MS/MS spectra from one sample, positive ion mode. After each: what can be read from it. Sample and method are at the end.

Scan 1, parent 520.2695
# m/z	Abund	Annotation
73.0286	16	C3H5O2+
87.0441	11	C4H7O2+
89.0597	55
133.0859	27
145.9882	50	C2H5NNaO3S+
177.1121	9
379.2609	11	C24H36NaO2+
422.3030	100	C26H41NNaO2+ (loss of H2O4S)
423.3062	12
440.3135	66	C26H43NNaO3+ (loss of SO3)
Best ion formula, uncertain: C26H43NNaO6S+. Confidence 0.78. RT 4.4 min.

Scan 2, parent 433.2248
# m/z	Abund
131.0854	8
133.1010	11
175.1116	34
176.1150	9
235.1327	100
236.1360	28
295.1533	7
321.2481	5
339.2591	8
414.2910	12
Small ions: 131.0854 C10H11+. No confident formula. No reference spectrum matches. RT 4.5 min.

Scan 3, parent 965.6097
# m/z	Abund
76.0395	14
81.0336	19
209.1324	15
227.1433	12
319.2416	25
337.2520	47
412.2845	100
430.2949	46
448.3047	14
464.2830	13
Small ions: 76.0395 C2H6NO2+. No confident formula. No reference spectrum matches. RT 4.5 min.

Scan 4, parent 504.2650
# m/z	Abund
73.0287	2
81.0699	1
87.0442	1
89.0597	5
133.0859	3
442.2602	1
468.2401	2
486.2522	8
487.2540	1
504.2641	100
Small ions: 89.0597 C4H9O2+, 87.0442 C4H7O2+, 81.0699 C6H9+, 73.0287 C3H5O2+. Commonly read as 89.0597 (polyethylene glycol unit), though other structures fit. Formula candidates: C24H44NO6P2+ 0.28. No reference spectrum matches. RT 4.5 min.

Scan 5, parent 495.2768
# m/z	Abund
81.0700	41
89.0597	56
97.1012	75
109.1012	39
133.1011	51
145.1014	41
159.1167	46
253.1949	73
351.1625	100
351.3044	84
Formula candidates: C27H43O6S+ 0.79. If C27H43O6S+: main product ions: 351.3044 C26H39+, 351.1625 C19H27O4S+, 253.1949 C19H25+, 159.1167 C12H15+, 145.1014 C11H13+, 109.1012 C8H13+, 97.1012 C7H13+, 81.0700 C6H9+. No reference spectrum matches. RT 4.6 min.

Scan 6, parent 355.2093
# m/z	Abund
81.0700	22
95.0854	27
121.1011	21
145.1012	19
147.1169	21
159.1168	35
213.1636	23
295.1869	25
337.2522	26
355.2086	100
Small ions: 159.1168 C12H15+, 147.1169 C11H15+, 145.1012 C11H13+, 95.0854 C7H11+, 81.0700 C6H9+. No confident formula. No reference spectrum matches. RT 5.0 min.

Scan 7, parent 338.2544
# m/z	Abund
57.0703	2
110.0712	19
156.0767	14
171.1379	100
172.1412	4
No confident formula. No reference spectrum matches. RT 5.1 min.

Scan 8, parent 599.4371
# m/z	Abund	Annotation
57.0339	11	C3H5O+
59.0496	100	C3H7O+
81.0699	3
87.0440	4
89.0597	8	C4H9O2+
115.0753	8	C6H11O2+
117.0910	32	C6H13O2+
133.0860	4
175.1329	9	C9H19O3+
447.3470	4
Tentatively CC(O)COC(C)COC(C)COC(C)COC(C)COCC(C)OCC(C)OCC(C)OCC(C)OCC(C)O or a related isomer (C30H62O11, [M+H]+). Likely class: Organooxygen compounds. Confidence 0.52. RT 5.3 min.
Chance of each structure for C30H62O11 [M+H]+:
- PPG (10), CC(O)COC(C)COC(C)COC(C)COC(C)COC(C)COC(C)COC(C)COC(C)COC(C)CO 30%
- CC(O)COC(C)COC(C)COC(C)COC(C)COCC(C)OCC(C)OCC(C)OCC(C)OCC(C)O 13%
- none of these 57%

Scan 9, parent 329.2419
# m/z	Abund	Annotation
83.0605	11	C4H7N2+
84.0444	18	C4H6NO+
85.0285	20	C4H5O2+
93.0699	14	C7H9+
95.0855	11	C7H11+
121.0648	70	C8H9O+
129.0658	37	C5H9N2O2+
130.0499	83	C5H8NO3+
147.0764	27	C5H11N2O3+
209.2012	100	C13H25N2+
Tentatively 5-amino-2-(dodecanoylamino)-5-oxopentanoic acid, CCCCCCCCCCCC(=O)NC(CCC(N)=O)C(=O)O or a related isomer (C17H32N2O4, [M+H]+). Likely class: Carboxylic acids and derivatives. Confidence 0.58. RT 5.3 min.
Chance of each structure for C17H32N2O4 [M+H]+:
- 5-amino-2-(dodecanoylamino)-5-oxopentanoic acid, CCCCCCCCCCCC(=O)NC(CCC(N)=O)C(=O)O 45%
- none of these 55%

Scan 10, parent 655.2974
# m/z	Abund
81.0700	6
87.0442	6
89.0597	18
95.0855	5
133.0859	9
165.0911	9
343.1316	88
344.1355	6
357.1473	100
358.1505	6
Small ions: 89.0597 C4H9O2+, 87.0442 C4H7O2+, 81.0700 C6H9+. Commonly read as 89.0597 (polyethylene glycol unit), though other structures fit. No confident formula. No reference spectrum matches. RT 5.4 min.

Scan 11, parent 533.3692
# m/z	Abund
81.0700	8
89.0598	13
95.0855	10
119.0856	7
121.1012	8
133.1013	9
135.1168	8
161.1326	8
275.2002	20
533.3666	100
Small ions: 161.1326 C12H17+, 135.1168 C10H15+, 119.0856 C9H11+, 95.0855 C7H11+, 89.0598 C4H9O2+, 81.0700 C6H9+. Commonly read as 89.0598 (polyethylene glycol unit), though other structures fit. No confident formula. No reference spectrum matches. RT 6.1 min.

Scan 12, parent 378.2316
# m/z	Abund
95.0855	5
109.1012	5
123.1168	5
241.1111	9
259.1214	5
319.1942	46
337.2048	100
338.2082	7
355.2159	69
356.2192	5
Small ions: 123.1168 C9H15+, 109.1012 C8H13+. No confident formula. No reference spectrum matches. RT 6.5 min.

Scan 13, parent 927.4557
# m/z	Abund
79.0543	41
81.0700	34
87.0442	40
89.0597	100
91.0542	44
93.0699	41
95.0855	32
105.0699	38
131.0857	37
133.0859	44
Small ions: 131.0857 C10H11+, 105.0699 C8H9+, 95.0855 C7H11+, 93.0699 C7H9+, 91.0542 C7H7+, 89.0597 C4H9O2+, 87.0442 C4H7O2+, 81.0700 C6H9+, 79.0543 C6H7+. Commonly read as 91.0542 (benzyl or tropylium), 89.0597 (polyethylene glycol unit), though other structures fit. No confident formula. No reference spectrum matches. RT 6.9 min.

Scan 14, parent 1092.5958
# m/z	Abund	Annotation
67.0546	70	C5H7+
79.0544	69	C6H7+
81.0700	87	C6H9+
93.0699	88	C7H9+
95.0856	100	C7H11+
105.0699	71	C8H9+
119.0855	73	C9H11+
131.0855	79	C10H11+
133.1012	70
145.1012	73	C11H13+
Best ion formula, uncertain: C53H90NO22+. Confidence 0.55. RT 7.4 min.

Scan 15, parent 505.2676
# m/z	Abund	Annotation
81.0701	14	C6H9+
89.0598	9
95.0856	15	C7H11+
109.1012	8	C8H13+
121.1013	8
123.1167	13	C9H15+
124.1121	14	C8H14N+
135.1167	7	C10H15+
136.0524	100	C8H8O2+•
247.2419	7	C18H31+
Best ion formula, uncertain: C25H37N4O7+. This spectrum alone may not be enough to confirm it. Confidence 0.61. RT 7.6 min.
Chance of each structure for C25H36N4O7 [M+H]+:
- CCC(C)C(N)C(=O)NC(Cc1ccccc1)C(=O)NC(CCC(=O)O)C(=O)N1CCCC1C(=O)O (in silico) 10%
- none of these 90%

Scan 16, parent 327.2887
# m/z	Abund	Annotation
69.0702	77	C5H9+
81.0700	87	C6H9+
83.0856	75	C6H11+
95.0855	85	C7H11+
97.1012	72	C7H13+
109.1012	65	C8H13+
121.1011	43
133.1012	41
245.2262	100	C18H29+ (loss of C2H10O3)
263.2366	79	C18H31O+ (loss of C2H8O2)
Ion C20H39O3+, likely [M+H]+ of C20H38O3; structure open. Likely class: Fatty Acyls. Confidence 0.90. RT 7.7 min.
Chance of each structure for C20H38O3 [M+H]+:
- ethyl 8-(3-octyloxiran-2-yl)octanoate, CCCCCCCCC1OC1CCCCCCCC(=O)OCC 14%
- none of these 86%

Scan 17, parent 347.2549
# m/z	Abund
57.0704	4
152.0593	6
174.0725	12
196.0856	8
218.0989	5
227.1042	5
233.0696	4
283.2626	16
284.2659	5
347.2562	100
The ion is C20H36NaO3+. Another ion of the same compound would help confirm this. RT 8.0 min.

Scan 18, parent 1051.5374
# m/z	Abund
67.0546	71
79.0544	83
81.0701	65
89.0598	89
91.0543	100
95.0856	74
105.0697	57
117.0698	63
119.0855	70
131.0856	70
Small ions: 131.0856 C10H11+, 119.0855 C9H11+, 117.0698 C9H9+, 105.0697 C8H9+, 95.0856 C7H11+, 91.0543 C7H7+, 89.0598 C4H9O2+, 81.0701 C6H9+, 79.0544 C6H7+, 67.0546 C5H7+. Commonly read as 91.0543 (benzyl or tropylium), 89.0598 (polyethylene glycol unit), though other structures fit. No confident formula. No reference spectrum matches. RT 8.0 min.

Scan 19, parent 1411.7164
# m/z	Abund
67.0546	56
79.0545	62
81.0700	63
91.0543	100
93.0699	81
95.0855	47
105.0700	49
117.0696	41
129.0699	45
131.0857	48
Small ions: 131.0857 C10H11+, 129.0699 C10H9+, 117.0696 C9H9+, 105.0700 C8H9+, 95.0855 C7H11+, 93.0699 C7H9+, 91.0543 C7H7+, 81.0700 C6H9+, 79.0545 C6H7+, 67.0546 C5H7+. Commonly read as 91.0543 (benzyl or tropylium), though other structures fit. No confident formula. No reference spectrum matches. RT 8.1 min.

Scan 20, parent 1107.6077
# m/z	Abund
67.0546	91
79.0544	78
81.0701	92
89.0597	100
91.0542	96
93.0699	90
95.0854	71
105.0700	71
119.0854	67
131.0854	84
Small ions: 131.0854 C10H11+, 119.0854 C9H11+, 105.0700 C8H9+, 95.0854 C7H11+, 93.0699 C7H9+, 91.0542 C7H7+, 89.0597 C4H9O2+, 81.0701 C6H9+, 79.0544 C6H7+, 67.0546 C5H7+. Commonly read as 91.0542 (benzyl or tropylium), 89.0597 (polyethylene glycol unit), though other structures fit. No confident formula. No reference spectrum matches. RT 8.2 min.

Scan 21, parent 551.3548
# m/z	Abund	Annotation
59.0496	22	C3H7O+
81.0700	33	C6H9+
89.0598	23
93.0699	21	C7H9+
95.0854	44	C7H11+
109.1013	21	C8H13+
121.1012	21
431.3121	33	C25H44NaO4+
491.3294	55
551.3589	100	C29H52NaO8+ precursor
Ion C29H52NaO8+, likely [M+Na]+ of C29H52O8; structure open. A better scan would help confirm this. Confidence 0.88. RT 8.5 min.

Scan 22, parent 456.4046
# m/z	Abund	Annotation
55.9499	5
74.0603	8	C3H8NO+
118.0855	8	C5H12NO2+
142.1226	100	C8H16NO+
174.1489	41	C9H20NO2+
184.8884	52
252.8762	37
283.2617	35	C18H35O2+
389.1280	8
456.4031	14	C27H54NO4+ precursor
Best ion formula, uncertain: C27H54NO4+. Confidence 0.62. RT 9.2 min.

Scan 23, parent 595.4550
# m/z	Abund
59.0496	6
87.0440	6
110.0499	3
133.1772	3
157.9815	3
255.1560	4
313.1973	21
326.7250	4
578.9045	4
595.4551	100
Small ions: 87.0440 C4H7O2+, 59.0496 C3H7O+. Formula candidates: C33H64NaO7+ 0.18. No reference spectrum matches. RT 9.3 min.

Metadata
Sample origin: Homo sapiens
Mass spectrometer: Q Exactive
Study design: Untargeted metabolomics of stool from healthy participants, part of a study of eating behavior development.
Run details: extract: ethanol-water (9:1); clinical group: healthy; method: C18 RP-UHPLC, Q Exactive, positive mode; material: stool
Data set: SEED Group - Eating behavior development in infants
